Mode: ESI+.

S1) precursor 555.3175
100.0755 999 C5H10NO+
155.1180 57 C8H15N2O+
171.1490 112 C9H19N2O+
225.0903 50 C15H13O2+
537.3079 220 C30H41N4O5+
538.3070 41
555.3165 301 precursor
Annotation: Ion formula probably C30H43N4O6+. A better scan would help confirm this. Estimated probability 0.69. RT 2.5 min.

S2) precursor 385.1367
70.0657 92 C4H8N+
84.0808 90 C5H10N+
86.0966 64 C5H12N+
91.9109 72
245.0657 722 C11H12NNaO4+•
287.2379 73
357.2735 65
385.1376 999 precursor
Annotation: Ion formula probably C18H22N2NaO6+. Another ion of the same compound would help confirm this. Estimated probability 0.83. RT 2.5 min.

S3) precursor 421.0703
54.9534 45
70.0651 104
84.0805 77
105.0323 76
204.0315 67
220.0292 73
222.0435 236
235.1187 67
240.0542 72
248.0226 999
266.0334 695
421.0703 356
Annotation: By mass alone: 84.0805 C5H10N+, 70.0651 C4H8N+. RT 2.4 min.

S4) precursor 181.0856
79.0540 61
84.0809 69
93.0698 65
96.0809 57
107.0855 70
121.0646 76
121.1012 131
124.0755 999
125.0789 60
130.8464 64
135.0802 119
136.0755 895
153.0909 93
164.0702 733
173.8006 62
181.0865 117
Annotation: C10H13O3+; most likely C10H12O3 as [M+H]+. No structure assigned. Some main peaks are unassigned, so the spectrum may be mixed. RT 2.4 min.

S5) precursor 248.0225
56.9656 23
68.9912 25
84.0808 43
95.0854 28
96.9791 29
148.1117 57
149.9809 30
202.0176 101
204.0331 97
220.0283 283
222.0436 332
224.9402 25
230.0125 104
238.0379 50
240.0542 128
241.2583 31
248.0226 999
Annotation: Reads as calcium adduct ion (CaC10H10NO4+). Estimated probability 0.82. RT 2.4 min.

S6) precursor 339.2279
73.1075 36
80.0496 52 C5H6N+
84.0807 376 C5H10N+
130.0859 60 C6H12NO2+
162.0582 63
192.1378 67 C12H18NO+
210.1485 81 C12H20NO2+
258.1852 182 C17H24NO+
275.2126 62 C17H27N2O+
276.1949 806 C17H26NO2+
277.1981 60
321.2178 228 C18H29N2O3+
339.2278 999 precursor
Annotation: Ion formula probably C18H31N2O4+. Estimated probability 0.64. RT 2.5 min.
Structure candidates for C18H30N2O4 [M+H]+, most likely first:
- NC(CCCCn1cccc1CCCCCCCC(=O)O)C(=O)O (in silico): 16%
- something else: 84%

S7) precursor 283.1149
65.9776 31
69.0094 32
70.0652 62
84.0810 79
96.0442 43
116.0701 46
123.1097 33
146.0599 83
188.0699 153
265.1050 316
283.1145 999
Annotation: Precursor loses H2O to 265.1050. By mass alone: 116.0701 C5H10NO2+, 96.0442 C5H6NO+, 84.0810 C5H10N+, 70.0652 C4H8N+. Possible markers: 84.0810 (lysine or pipecolate immonium), 70.0652 (proline immonium). RT 2.3 min.

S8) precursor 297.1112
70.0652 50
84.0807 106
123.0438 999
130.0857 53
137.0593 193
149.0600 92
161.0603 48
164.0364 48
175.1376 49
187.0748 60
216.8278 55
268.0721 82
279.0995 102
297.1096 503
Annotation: By mass alone: 123.0438 C7H7O2+, 84.0807 C5H10N+, 70.0652 C4H8N+. Formula candidates: C10H21N2O6S+ 0.20. RT 2.4 min.

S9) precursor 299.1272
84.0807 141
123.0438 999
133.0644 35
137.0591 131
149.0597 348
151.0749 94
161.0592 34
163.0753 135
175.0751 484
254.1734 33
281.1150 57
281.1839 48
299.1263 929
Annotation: By mass alone: 123.0438 C7H7O2+, 84.0807 C5H10N+. RT 2.5 min.

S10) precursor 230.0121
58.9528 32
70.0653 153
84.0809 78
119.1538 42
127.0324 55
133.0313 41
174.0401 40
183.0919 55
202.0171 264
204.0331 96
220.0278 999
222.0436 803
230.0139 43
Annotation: Precursor loses CO to 202.0171. RT 2.4 min.

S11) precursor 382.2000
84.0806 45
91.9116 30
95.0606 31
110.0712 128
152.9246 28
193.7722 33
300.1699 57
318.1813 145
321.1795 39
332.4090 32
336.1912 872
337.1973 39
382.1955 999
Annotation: By mass alone: 110.0712 C5H8N3+, 84.0806 C5H10N+. RT 2.4 min.

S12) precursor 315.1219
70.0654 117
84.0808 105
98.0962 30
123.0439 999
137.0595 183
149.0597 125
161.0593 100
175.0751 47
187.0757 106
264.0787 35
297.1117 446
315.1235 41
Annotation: Precursor loses H2O to 297.1117. By mass alone: 123.0439 C7H7O2+, 84.0808 C5H10N+, 70.0654 C4H8N+. RT 2.4 min.

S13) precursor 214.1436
70.0653 465 C4H8N+
74.0603 71 C3H8NO+
84.0444 144 C4H6NO+
84.9596 504
88.0754 79 C4H10NO+
91.9129 90
95.0852 99 C7H11+
116.0701 112 C5H10NO2+
158.9276 97
168.1382 999 C10H18NO+
176.9386 337
204.8995 74
214.1440 746 precursor
Annotation: C11H20NO3+; most likely C11H19NO3 as [M+H]+. No structure assigned. Likely class: Carboxylic acids and derivatives. Estimated probability 0.82. RT 2.5 min.

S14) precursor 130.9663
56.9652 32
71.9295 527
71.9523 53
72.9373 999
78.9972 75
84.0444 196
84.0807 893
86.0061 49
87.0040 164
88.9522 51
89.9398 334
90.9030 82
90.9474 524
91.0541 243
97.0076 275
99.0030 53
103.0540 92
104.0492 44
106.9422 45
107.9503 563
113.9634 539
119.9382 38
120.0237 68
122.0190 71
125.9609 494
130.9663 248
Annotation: Likely inorganic or metal-containing ion. Estimated probability 0.80. RT 2.4 min.

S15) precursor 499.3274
70.0655 49 C4H8N+
84.0808 227 C5H10N+
91.9142 45
107.0492 49 C7H7O+
112.1119 819 C7H14N+
113.1149 37
129.1385 548 C7H17N2+
199.1113 37 C14H15O+
205.1339 78 C12H17N2O+
206.1173 753 C12H16NO2+
220.1333 56 C13H18NO2+
244.7516 36
277.1909 153 C16H25N2O2+
307.2342 41 C13H31N4O4+
351.2757 59 C19H35N4O2+
425.2438 63 C25H33N2O4+
482.2996 61 C28H40N3O4+
499.3263 999 precursor
Annotation: Tentatively O=C(CCc1ccccc1O)NCCCNCCCCNCCCNC(=O)CCc1ccccc1O or a related isomer (C28H42N4O4, [M+H]+). Likely class: Phenols. Estimated probability 0.51. RT 2.5 min.
Structure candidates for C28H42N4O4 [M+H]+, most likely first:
- O=C(CCc1ccccc1O)NCCCNCCCCNCCCNC(=O)CCc1ccccc1O: 17%
- NCCCNCCCCN(CCCNC(=O)CCc1ccc(O)cc1)C(=O)CCc1ccc(O)cc1 (in silico): 7%
- O=C(CCc1ccc(O)cc1)NCCCNCCCCNCCCNC(=O)CCc1ccc(O)cc1: 4%
- something else: 72%

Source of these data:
Species: Mus musculus
Mass spectrometer: Q Exactive
Preparation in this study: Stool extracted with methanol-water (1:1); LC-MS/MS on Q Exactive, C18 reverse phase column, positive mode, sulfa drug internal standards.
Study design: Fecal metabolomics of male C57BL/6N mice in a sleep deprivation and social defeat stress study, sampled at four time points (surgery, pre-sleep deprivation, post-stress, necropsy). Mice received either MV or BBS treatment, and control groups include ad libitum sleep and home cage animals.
Time: pre sleep deprivation
Method: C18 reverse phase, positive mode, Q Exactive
Sleep: ad libitum
Material: stool
Strain: C57BL/6N
Extract: methanol-water (1:1)
Latitude and longitude as deposited: 42.06 N, 87.67 W
Treatment: MV
Data set: ONR Primary - Stool
